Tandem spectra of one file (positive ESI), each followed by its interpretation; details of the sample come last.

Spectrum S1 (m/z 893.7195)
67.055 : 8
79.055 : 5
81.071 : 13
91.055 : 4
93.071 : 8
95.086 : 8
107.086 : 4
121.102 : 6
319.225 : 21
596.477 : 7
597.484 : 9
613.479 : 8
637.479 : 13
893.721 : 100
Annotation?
Best ion formula, uncertain: C55H98NaO7+. It comes off at 11.9 min.

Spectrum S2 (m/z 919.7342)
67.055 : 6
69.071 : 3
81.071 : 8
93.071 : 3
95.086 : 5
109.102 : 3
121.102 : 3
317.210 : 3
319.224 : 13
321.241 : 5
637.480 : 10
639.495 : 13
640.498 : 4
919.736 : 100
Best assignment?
Assigned ions: 321.241 C18H34NaO3+, 317.210 C18H30NaO3+, 109.102 C8H13+, 95.086 C7H11+, 81.071 C6H9+, 67.055 C5H7+. The ion is C57H100NaO7+. It comes off at 11.9 min.

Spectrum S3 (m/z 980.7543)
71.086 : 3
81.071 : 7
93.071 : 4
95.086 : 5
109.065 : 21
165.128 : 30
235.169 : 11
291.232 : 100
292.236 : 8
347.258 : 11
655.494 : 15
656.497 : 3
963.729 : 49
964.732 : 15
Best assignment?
Likely formula C60H98O9 ([M+NH4]+, ion C60H102NO9+). Confidence 0.86. It comes off at 12.1 min.
Ranked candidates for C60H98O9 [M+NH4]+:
CCCCCc1cc(C)c(CCCCCCCCC(=O)OCC(COC(=O)CCCCCCCCc2oc(CCCCC)cc2C)OC(=O)CCCCCCCCc2oc(CCCCC)cc2C)o1 (in silico), p=0.15
not listed, p=0.85

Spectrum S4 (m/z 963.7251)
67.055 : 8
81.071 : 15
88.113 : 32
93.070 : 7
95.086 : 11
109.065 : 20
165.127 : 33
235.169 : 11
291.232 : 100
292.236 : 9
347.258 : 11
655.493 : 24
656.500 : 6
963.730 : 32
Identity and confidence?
Best ion formula, uncertain: C60H99O9+. Another ion of the same compound would help confirm this. Confidence 0.74. It comes off at 12.1 min.

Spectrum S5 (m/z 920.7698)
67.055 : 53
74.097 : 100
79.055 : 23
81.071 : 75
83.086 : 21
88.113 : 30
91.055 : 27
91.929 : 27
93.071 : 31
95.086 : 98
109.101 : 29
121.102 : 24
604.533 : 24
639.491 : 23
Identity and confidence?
Best ion formula, uncertain: C59H102NO6+. Confidence 0.69. It comes off at 12.1 min.

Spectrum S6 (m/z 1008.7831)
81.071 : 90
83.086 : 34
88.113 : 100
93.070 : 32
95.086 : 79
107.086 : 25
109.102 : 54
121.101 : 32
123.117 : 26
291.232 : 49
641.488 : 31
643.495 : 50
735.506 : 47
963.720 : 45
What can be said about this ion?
Fragments with one fitting formula: 123.117 C9H15+, 121.101 C9H13+, 109.102 C8H13+, 95.086 C7H11+, 93.070 C7H9+, 88.113 C5H14N+, 83.086 C6H11+, 81.071 C6H9+. It comes off at 12.1 min.

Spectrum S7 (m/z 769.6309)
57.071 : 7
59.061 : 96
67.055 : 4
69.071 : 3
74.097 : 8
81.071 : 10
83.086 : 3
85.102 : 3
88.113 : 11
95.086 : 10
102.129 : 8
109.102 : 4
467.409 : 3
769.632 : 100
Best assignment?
Best ion formula, uncertain: C47H86NaO6+. This scan alone may not settle the call. It comes off at 12.2 min.

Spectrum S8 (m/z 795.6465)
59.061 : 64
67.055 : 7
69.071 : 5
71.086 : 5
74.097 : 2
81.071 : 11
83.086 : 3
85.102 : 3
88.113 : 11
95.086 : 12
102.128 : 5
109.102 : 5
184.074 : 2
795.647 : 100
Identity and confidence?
The ion is C49H88NaO6+. Another ion of the same compound would help confirm this. It comes off at 12.2 min.

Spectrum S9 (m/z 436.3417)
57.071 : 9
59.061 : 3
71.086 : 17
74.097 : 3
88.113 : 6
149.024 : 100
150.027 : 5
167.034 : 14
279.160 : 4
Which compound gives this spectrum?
Fragments: 167.034 C8H7O4+, 149.024 C8H5O3+, 71.086 C5H11+. Likely formula C26H42O4 ([M+NH4]+, ion C26H46NO4+). Confidence 0.92. It comes off at 12.2 min.
Ranked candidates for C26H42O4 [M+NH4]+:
Dinonyl phthalate, CCCCCCCCCOC(=O)c1ccccc1C(=O)OCCCCCCCCC, p=0.11
Octyl decyl phthalate, CCCCCCCCCCOC(=O)c1ccccc1C(=O)OCCCCCCCC, p=0.05
1-O-heptyl 2-O-undecyl benzene-1,2-dicarboxylate, CCCCCCCCCCCOC(=O)c1ccccc1C(=O)OCCCCCCC, p=0.04
bis(2-ethylheptyl) benzene-1,2-dicarboxylate, CCCCCC(CC)COC(=O)c1ccccc1C(=O)OCC(CC)CCCCC, p=0.03
not listed, p=0.77

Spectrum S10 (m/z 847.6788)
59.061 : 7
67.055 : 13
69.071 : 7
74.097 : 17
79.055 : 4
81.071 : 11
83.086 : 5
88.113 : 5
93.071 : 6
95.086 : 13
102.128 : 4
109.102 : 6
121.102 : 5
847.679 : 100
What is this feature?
Main product ions: 95.086 C7H11+, 67.055 C5H7+. Best ion formula, uncertain: C53H92NaO6+. Confidence 0.80. It comes off at 12.2 min.

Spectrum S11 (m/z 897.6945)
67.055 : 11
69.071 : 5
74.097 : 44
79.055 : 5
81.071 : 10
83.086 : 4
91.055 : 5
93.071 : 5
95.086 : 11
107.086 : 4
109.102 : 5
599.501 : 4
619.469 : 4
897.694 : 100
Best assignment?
Best ion formula, uncertain: C57H94NaO6+. Confidence 0.56. It comes off at 12.3 min.

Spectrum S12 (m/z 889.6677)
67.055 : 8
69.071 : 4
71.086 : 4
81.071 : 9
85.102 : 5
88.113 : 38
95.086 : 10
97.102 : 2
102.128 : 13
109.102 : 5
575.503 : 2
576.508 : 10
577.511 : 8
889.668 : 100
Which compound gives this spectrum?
The ion is C55H94KO6+. Another ion of the same compound would help confirm this. It comes off at 12.3 min.

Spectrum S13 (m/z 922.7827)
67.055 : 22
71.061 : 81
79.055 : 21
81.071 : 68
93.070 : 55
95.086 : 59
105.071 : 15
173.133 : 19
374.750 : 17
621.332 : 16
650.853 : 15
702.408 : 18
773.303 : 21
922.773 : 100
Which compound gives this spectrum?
Fragments with one fitting formula: 173.133 C13H17+, 105.071 C8H9+, 95.086 C7H11+, 93.070 C7H9+, 81.071 C6H9+, 79.055 C6H7+, 71.061 C3H7N2+, 67.055 C5H7+. It comes off at 12.3 min.

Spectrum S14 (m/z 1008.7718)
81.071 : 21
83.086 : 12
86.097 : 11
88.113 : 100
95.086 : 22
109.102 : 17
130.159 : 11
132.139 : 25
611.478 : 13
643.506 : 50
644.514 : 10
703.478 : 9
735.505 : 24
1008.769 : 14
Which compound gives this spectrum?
Fragments with one fitting formula: 132.139 C7H18NO+, 130.159 C8H20N+, 109.102 C8H13+, 95.086 C7H11+, 88.113 C5H14N+, 86.097 C5H12N+, 83.086 C6H11+, 81.071 C6H9+. It comes off at 12.3 min.

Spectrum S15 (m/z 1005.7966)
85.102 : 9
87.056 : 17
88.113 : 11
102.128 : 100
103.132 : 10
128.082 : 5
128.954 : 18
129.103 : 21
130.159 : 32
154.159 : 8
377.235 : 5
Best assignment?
Fragments with one fitting formula: 154.159 C10H20N+, 130.159 C8H20N+, 129.103 C6H13N2O+, 102.128 C6H16N+, 88.113 C5H14N+, 87.056 C3H7N2O+, 85.102 C6H13+. It comes off at 12.4 min.

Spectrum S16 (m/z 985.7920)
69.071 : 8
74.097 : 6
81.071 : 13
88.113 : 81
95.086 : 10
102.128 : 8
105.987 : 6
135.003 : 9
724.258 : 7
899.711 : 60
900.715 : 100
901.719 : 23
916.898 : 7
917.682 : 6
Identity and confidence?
Best ion formula, uncertain: C63H105N2O6+. Another ion of the same compound would help confirm this. It comes off at 12.4 min.

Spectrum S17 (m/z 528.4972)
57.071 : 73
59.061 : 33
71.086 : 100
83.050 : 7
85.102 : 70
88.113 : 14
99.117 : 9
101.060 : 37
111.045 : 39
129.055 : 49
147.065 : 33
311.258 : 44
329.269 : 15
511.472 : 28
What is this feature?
Losses from the precursor: NH3 to 511.472. Likely formula C32H62O4 ([M+NH4]+, ion C32H66NO4+). Likely class: Fatty Acyls. Confidence 0.89. It comes off at 12.4 min.
Ranked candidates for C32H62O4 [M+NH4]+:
bis(11-methyldodecyl) hexanedioate, CC(C)CCCCCCCCCCOC(=O)CCCCC(=O)OCCCCCCCCCCC(C)C, p=0.16
ditridecyl hexanedioate, CCCCCCCCCCCCCOC(=O)CCCCC(=O)OCCCCCCCCCCCCC, p=0.12
not listed, p=0.72

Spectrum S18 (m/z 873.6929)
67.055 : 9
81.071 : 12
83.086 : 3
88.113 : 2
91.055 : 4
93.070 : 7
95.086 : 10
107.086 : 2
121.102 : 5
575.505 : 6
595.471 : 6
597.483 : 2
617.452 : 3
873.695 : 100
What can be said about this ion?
Best ion formula, uncertain: C55H94NaO6+. It comes off at 12.4 min.

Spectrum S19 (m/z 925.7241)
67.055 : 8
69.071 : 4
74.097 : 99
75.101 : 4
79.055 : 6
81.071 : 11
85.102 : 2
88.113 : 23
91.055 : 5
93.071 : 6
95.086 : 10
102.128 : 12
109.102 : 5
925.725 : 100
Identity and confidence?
Main product ions: 95.086 C7H11+, 93.071 C7H9+, 81.071 C6H9+, 67.055 C5H7+. Best ion formula, uncertain: C59H98NaO6+. It comes off at 12.4 min.

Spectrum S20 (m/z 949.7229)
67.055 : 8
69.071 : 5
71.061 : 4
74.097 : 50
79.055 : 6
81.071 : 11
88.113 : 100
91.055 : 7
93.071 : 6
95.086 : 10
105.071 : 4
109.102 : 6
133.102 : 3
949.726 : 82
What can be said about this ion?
Assigned ions: 95.086 C7H11+, 91.055 C7H7+, 81.071 C6H9+, 67.055 C5H7+. Best ion formula, uncertain: C61H98NaO6+. Much of the strong signal is not assigned to this ion. It comes off at 12.4 min.

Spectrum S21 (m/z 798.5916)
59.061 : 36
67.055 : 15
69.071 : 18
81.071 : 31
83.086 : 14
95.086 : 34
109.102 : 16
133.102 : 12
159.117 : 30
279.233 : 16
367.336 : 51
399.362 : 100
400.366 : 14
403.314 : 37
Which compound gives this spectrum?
Fragments with one fitting formula: 159.117 C12H15+, 109.102 C8H13+, 95.086 C7H11+, 83.086 C6H11+, 81.071 C6H9+, 69.071 C5H9+, 67.055 C5H7+, 59.061 C2H7N2+. It comes off at 12.4 min.

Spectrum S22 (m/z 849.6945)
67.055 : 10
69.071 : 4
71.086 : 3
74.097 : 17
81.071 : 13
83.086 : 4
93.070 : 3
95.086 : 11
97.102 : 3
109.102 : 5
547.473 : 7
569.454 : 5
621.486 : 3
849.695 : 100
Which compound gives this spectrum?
The ion is C53H94NaO6+. Confidence 0.99. It comes off at 12.5 min.

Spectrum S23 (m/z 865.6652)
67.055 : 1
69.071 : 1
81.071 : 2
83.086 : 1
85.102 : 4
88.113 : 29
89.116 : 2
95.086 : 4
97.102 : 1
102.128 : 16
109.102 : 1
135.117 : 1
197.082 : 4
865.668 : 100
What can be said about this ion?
Best ion formula, uncertain: C53H94KO6+. Another ion of the same compound would help confirm this. It comes off at 12.5 min.

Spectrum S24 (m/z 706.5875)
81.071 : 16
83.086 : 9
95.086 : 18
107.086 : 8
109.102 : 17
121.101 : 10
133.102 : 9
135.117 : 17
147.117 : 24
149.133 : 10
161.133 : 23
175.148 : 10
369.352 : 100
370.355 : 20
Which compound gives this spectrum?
Fragments with one fitting formula: 161.133 C12H17+, 149.133 C11H17+, 147.117 C11H15+, 135.117 C10H15+, 121.101 C9H13+, 109.102 C8H13+, 95.086 C7H11+, 81.071 C6H9+. Formula candidates: C45H76N3O3+ (94% of fragment height). It comes off at 12.5 min.

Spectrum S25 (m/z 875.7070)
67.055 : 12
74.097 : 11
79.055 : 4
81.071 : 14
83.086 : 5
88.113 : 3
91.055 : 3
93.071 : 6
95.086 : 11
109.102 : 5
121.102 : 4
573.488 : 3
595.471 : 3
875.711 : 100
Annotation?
Fragments: 109.102 C8H13+, 95.086 C7H11+, 93.071 C7H9+, 83.086 C6H11+, 81.071 C6H9+, 67.055 C5H7+. Likely formula C55H96O6 ([M+Na]+, ion C55H96NaO6+). Confidence 0.89. It comes off at 12.5 min.

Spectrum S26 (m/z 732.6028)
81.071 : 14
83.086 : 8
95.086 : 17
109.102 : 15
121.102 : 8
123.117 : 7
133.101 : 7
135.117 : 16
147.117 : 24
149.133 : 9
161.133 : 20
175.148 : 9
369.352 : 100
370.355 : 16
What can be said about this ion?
Fragments with one fitting formula: 161.133 C12H17+, 149.133 C11H17+, 147.117 C11H15+, 135.117 C10H15+, 109.102 C8H13+, 95.086 C7H11+, 83.086 C6H11+, 81.071 C6H9+. It comes off at 12.6 min.

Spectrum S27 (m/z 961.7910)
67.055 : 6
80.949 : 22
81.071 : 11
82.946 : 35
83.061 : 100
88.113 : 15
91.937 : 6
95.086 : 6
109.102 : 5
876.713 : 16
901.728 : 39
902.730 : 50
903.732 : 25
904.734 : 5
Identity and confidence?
Best ion formula, uncertain: C54H110N2O9P+. This scan alone may not settle the call. Confidence 0.69. It comes off at 12.6 min.

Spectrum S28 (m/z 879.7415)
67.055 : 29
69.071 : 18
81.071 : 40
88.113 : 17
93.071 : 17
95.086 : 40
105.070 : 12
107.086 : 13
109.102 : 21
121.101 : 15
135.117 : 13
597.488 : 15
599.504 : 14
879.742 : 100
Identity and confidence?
Peaks explained: 95.086 C7H11+, 81.071 C6H9+, 67.055 C5H7+. Likely formula C55H100O6 ([M+Na]+, ion C55H100NaO6+). Likely class: Glycerolipids. Confidence 0.89. It comes off at 12.6 min.

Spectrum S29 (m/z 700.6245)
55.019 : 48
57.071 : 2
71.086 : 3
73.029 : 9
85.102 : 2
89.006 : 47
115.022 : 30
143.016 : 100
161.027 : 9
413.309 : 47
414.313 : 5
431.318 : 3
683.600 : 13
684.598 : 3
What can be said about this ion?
Losses from the precursor: NH3 to 683.600. Best ion formula, uncertain: C42H86NO4S+. Confidence 0.58. It comes off at 12.6 min.
Ranked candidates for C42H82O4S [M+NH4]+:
CC(C)CCCCCCCCCCCCCCCOC(=O)CCSCCC(=O)OCCCCCCCCCCCCCCCC(C)C, p=0.20
octadecyl 3-(3-octadecoxy-3-oxopropyl)sulfanylpropanoate, CCCCCCCCCCCCCCCCCCOC(=O)CCSCCC(=O)OCCCCCCCCCCCCCCCCCC, p=0.11
CCCCCCCCC(CCCCCCCC)COC(=O)CCSCCC(=O)OCC(CCCCCCCC)CCCCCCCC, p=0.07
not listed, p=0.62

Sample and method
Sample origin: Homo sapiens
Preparation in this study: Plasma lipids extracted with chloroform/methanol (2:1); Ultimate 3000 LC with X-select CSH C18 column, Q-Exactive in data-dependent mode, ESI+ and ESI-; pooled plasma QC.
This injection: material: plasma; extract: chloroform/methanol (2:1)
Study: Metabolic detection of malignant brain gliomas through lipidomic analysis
